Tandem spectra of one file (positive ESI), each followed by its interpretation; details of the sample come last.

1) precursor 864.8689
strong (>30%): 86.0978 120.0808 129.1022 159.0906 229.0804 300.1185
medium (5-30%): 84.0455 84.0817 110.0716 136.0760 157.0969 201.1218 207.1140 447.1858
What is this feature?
Fragments with one fitting formula: 157.0969 C7H13N2O2+, 136.0760 C8H10NO+, 129.1022 C6H13N2O+, 120.0808 C8H10N+, 110.0716 C5H8N3+. Observed at 4.3 min.

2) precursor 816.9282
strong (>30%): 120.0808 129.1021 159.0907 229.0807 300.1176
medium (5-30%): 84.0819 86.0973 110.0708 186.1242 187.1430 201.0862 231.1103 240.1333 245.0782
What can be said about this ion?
Fragments with one fitting formula: 129.1021 C6H13N2O+, 120.0808 C8H10N+. Observed at 4.3 min.

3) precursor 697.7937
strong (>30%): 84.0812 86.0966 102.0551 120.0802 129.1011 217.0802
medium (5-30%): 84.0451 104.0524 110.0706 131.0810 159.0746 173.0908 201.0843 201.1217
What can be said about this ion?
Fragments with one fitting formula: 102.0551 C4H8NO2+, 86.0966 C5H12N+, 84.0812 C5H10N+. Observed at 4.5 min.

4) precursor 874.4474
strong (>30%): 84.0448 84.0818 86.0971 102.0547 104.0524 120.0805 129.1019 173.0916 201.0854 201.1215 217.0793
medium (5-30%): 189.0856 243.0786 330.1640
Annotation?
Fragments with one fitting formula: 129.1019 C6H13N2O+, 120.0805 C8H10N+, 102.0547 C4H8NO2+, 84.0448 C4H6NO+. Observed at 4.5 min.

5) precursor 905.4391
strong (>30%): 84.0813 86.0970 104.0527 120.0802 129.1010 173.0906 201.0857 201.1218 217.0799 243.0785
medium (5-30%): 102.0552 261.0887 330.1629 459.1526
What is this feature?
Fragments with one fitting formula: 102.0552 C4H8NO2+, 86.0970 C5H12N+, 84.0813 C5H10N+. Observed at 4.5 min.

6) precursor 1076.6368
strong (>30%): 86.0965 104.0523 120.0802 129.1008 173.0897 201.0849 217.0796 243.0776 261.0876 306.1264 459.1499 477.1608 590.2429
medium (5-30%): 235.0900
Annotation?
Fragments with one fitting formula: 86.0965 C5H12N+. Observed at 4.5 min.

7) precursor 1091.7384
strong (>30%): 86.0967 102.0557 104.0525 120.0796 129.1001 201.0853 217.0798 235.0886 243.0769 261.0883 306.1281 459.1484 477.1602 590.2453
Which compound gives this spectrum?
Fragments with one fitting formula: 86.0967 C5H12N+. Observed at 4.5 min.

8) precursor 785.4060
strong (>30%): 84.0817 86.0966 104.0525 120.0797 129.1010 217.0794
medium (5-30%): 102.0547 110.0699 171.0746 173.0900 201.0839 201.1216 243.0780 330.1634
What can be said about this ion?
Fragments with one fitting formula: 102.0547 C4H8NO2+, 86.0966 C5H12N+. Observed at 4.5 min.

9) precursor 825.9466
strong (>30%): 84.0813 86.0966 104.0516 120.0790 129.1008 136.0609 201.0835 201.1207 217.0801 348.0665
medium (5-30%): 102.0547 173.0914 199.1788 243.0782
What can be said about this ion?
Fragments with one fitting formula: 102.0547 C4H8NO2+, 86.0966 C5H12N+, 84.0813 C5H10N+. Observed at 4.5 min.

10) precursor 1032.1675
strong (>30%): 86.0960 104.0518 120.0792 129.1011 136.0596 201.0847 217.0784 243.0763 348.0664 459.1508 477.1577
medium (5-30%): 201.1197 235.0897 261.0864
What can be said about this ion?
Fragments with one fitting formula: 86.0960 C5H12N+. Observed at 4.5 min.

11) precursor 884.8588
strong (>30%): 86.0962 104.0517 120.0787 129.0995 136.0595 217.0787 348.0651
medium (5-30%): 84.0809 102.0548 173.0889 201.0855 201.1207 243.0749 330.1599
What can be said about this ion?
Fragments with one fitting formula: 102.0548 C4H8NO2+, 86.0962 C5H12N+, 84.0809 C5H10N+. Observed at 4.5 min.

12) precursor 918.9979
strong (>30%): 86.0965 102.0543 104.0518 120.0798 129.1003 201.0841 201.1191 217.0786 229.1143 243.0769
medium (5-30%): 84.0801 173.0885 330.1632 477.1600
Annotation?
Fragments with one fitting formula: 86.0965 C5H12N+. Observed at 4.5 min.

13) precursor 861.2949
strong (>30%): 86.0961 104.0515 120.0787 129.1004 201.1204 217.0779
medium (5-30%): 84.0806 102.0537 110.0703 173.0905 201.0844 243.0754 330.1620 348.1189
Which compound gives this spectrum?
Fragments with one fitting formula: 86.0961 C5H12N+, 84.0806 C5H10N+. Observed at 4.5 min.

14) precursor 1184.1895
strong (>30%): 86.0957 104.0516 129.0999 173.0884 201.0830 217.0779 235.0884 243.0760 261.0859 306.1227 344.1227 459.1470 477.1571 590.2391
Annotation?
Unknown. Observed at 4.6 min.

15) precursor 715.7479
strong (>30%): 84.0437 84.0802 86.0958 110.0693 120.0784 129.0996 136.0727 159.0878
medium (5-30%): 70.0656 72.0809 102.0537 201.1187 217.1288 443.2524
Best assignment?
Fragments with one fitting formula: 72.0809 C4H10N+, 70.0656 C4H8N+. Observed at 4.6 min.

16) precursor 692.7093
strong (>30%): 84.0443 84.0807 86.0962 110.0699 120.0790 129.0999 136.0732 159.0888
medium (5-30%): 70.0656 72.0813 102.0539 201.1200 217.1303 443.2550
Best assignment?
Fragments with one fitting formula: 86.0962 C5H12N+, 84.0807 C5H10N+, 84.0443 C4H6NO+, 72.0813 C4H10N+, 70.0656 C4H8N+. Observed at 4.7 min.

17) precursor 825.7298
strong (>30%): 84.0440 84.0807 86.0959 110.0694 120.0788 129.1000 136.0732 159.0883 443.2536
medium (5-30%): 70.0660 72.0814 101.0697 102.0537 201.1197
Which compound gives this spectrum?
Fragments with one fitting formula: 84.0807 C5H10N+, 84.0440 C4H6NO+. Observed at 4.7 min.

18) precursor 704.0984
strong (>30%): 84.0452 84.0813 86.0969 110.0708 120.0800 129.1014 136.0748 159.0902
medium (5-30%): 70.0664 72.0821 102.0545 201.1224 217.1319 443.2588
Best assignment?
Fragments with one fitting formula: 86.0969 C5H12N+, 84.0813 C5H10N+. Observed at 4.7 min.

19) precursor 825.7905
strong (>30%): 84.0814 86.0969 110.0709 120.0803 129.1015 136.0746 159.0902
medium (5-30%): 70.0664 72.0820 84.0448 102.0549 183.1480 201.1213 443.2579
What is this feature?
Fragments with one fitting formula: 110.0709 C5H8N3+, 102.0549 C4H8NO2+, 86.0969 C5H12N+, 84.0448 C4H6NO+. Observed at 4.7 min.

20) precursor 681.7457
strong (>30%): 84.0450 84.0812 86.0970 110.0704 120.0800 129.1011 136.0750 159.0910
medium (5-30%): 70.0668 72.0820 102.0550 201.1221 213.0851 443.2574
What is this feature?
Fragments with one fitting formula: 102.0550 C4H8NO2+, 86.0970 C5H12N+, 84.0812 C5H10N+, 84.0450 C4H6NO+. Observed at 4.7 min.

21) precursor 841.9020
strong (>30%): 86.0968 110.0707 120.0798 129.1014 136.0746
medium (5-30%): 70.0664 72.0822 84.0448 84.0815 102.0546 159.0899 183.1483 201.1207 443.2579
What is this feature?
Fragments with one fitting formula: 102.0546 C4H8NO2+, 86.0968 C5H12N+, 84.0448 C4H6NO+. Observed at 4.7 min.

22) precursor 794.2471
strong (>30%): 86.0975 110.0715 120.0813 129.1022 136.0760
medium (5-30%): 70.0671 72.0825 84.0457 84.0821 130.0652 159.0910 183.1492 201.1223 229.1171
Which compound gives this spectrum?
Fragments with one fitting formula: 136.0760 C8H10NO+, 130.0652 C9H8N+, 129.1022 C6H13N2O+, 120.0813 C8H10N+, 110.0715 C5H8N3+. Observed at 4.7 min.

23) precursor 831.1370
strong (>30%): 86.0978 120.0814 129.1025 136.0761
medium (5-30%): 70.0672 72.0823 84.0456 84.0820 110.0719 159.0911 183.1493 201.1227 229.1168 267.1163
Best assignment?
Fragments with one fitting formula: 136.0761 C8H10NO+, 129.1025 C6H13N2O+, 120.0814 C8H10N+. Observed at 4.7 min.

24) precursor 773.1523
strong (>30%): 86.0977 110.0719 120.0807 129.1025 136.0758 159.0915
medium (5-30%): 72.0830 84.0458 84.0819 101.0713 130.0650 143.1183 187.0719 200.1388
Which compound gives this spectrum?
Fragments with one fitting formula: 159.0915 C10H11N2+, 143.1183 C7H15N2O+, 136.0758 C8H10NO+, 130.0650 C9H8N+, 129.1025 C6H13N2O+, 120.0807 C8H10N+, 101.0713 C4H9N2O+. Observed at 4.8 min.

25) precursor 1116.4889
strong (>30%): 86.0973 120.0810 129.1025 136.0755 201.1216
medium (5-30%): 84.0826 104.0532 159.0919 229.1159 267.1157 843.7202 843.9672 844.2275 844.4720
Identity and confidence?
Fragments with one fitting formula: 159.0919 C10H11N2+, 136.0755 C8H10NO+, 129.1025 C6H13N2O+, 120.0810 C8H10N+. Observed at 4.8 min.

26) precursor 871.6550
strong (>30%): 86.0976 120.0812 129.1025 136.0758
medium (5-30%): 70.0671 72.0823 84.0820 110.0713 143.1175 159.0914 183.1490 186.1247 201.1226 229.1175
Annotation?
Fragments with one fitting formula: 159.0914 C10H11N2+, 136.0758 C8H10NO+, 129.1025 C6H13N2O+, 120.0812 C8H10N+, 110.0713 C5H8N3+. Observed at 4.8 min.

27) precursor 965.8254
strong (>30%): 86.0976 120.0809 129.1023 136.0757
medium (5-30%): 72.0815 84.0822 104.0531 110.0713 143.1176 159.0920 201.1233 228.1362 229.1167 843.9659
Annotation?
Fragments with one fitting formula: 159.0920 C10H11N2+, 143.1176 C7H15N2O+, 136.0757 C8H10NO+, 129.1023 C6H13N2O+, 120.0809 C8H10N+, 110.0713 C5H8N3+. Observed at 4.8 min.

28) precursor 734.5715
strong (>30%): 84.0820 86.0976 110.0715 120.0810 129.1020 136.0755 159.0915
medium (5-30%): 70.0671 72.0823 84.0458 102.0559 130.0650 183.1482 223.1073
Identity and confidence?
Fragments with one fitting formula: 159.0915 C10H11N2+, 136.0755 C8H10NO+, 130.0650 C9H8N+, 129.1020 C6H13N2O+, 120.0810 C8H10N+, 110.0715 C5H8N3+. Observed at 4.8 min.

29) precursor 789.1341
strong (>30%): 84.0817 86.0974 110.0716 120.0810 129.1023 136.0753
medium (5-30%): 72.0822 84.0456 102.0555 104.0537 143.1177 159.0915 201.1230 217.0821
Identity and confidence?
Fragments with one fitting formula: 159.0915 C10H11N2+, 143.1177 C7H15N2O+, 136.0753 C8H10NO+, 129.1023 C6H13N2O+, 120.0810 C8H10N+, 110.0716 C5H8N3+, 102.0555 C4H8NO2+. Observed at 4.8 min.

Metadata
Source: Rattus sp.
Mass spectrometer: maXis
Preparation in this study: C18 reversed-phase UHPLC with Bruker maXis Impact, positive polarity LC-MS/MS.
Sample: material: pelvic floor muscle; extract: dilution 1X
Data set: Rat Pelvic Floor Muscles Test Dataset Upload 2
Keywords: rat, pelvic floor muscles, pregnancy
